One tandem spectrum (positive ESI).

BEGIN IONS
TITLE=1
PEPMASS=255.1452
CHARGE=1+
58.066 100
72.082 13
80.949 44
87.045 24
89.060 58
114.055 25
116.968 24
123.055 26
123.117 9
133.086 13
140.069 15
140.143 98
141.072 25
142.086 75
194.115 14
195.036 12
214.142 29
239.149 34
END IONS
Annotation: By mass alone: 133.086 C6H13O3+, 123.055 C6H7N2O+, 114.055 C5H8NO2+, 89.060 C4H9O2+. Formula: undetermined. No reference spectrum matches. RT 1.7 min.

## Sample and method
Sample origin: Homo sapiens
Acquired on: Q-Exactive MS
Study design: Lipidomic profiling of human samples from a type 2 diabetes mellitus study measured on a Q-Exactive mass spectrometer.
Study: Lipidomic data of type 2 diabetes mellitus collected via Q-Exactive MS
Tags: metabolomics
MassIVE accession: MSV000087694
